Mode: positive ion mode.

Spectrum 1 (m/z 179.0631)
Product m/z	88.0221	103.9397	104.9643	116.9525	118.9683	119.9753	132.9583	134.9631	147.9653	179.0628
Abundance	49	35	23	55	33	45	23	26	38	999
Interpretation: Likely inorganic or metal-containing ion. A better scan would help confirm this. Confidence 0.78. Retention 1198 s. Collision energy 30.

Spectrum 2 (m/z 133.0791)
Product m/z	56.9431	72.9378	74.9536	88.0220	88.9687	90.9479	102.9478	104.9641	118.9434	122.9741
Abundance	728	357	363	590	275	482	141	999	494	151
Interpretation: Likely inorganic or metal-containing ion. Confidence 0.80. The spectrum may be mixed. Retention 1196 s. Collision energy 30.

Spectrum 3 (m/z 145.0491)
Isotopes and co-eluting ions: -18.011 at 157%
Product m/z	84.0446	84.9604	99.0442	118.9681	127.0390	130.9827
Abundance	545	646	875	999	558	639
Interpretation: The ion is C6H9O4+. Some main peaks are unassigned, so the spectrum may be mixed. Retention 1198 s. Collision energy 30.

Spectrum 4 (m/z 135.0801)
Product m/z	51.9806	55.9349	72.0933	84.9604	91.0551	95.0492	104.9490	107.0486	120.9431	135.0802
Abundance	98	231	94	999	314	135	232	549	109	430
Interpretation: The ion is C9H11O+. A better scan would help confirm this. Some main peaks are unassigned, so the spectrum may be mixed. Retention 1195 s. Collision energy 30.

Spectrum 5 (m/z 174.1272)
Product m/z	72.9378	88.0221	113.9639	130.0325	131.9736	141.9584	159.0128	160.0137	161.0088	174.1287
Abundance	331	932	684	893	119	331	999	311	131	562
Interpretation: Tentative composition C12H16N+. This spectrum alone may not be enough to confirm it. Some main peaks are unassigned, so the spectrum may be mixed. The spectrum may be mixed. Retention 1198 s. Collision energy 30.

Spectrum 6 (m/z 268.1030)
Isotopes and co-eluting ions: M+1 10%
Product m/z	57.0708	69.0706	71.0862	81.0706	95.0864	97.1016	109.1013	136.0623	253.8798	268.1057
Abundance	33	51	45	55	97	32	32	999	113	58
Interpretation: [M+H]+ of C10H13N5O4; best candidate, uncertain: Adenosine, Nc1ncnc2c1ncn2C1OC(CO)C(O)C1O. Likely class: Purine nucleosides. Confidence 0.54. Retention 1199 s. Collision energy 30.
Fragment ions: 69.0706 = C5H9+ (C5H5N5O4 lost); 71.0862 = C5H11+ (C5H3N5O4 lost); 81.0706 = C6H9+ (C4H5N5O4 lost); 95.0864 = C7H11+ (C3H3N5O4 lost); 136.0623 = C5H6N5+ (C5H8O4 lost); 268.1057 = C10H14N5O4+ precursor
Chance of each structure for C10H13N5O4 [M+H]+: Adenosine, Nc1ncnc2c1ncn2C1OC(CO)C(O)C1O 54%; none of these 46%

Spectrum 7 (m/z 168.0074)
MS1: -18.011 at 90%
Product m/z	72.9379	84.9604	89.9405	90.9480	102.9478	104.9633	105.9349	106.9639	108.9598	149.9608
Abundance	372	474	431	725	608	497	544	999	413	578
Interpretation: Likely inorganic or metal-containing ion. Confidence 0.80. Retention 1196 s. Collision energy 30.

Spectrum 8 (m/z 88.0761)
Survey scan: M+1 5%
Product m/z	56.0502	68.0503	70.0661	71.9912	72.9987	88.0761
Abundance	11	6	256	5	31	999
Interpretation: The ion is C4H10NO+. Confidence 0.92. Retention 1198 s. Collision energy 30.
Fragment ions: 56.0502 = C3H6N+ (CH4O lost); 70.0661 = C4H8N+ (H2O lost); 88.0761 = C4H10NO+ precursor
Chance of each structure: Diethanolamine, OCCNCCO as [M+H-H2O]+ 28%; 1,2-dimethylaziridin-2-ol, CN1CC1(C)O as [M+H]+ 5%; 2-(1-Aziridinyl)ethanol, OCCN1CC1 as [M+H]+ 4%; none of these 63%

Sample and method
Organism: Homo sapiens
MS platform: Agilent 6545 QTOF
Strain: MDA-MB-231
Genotype: KDM2B knockdown (shKDM2B)
Material: breast cancer cells
Extract: 80% methanol
Sample: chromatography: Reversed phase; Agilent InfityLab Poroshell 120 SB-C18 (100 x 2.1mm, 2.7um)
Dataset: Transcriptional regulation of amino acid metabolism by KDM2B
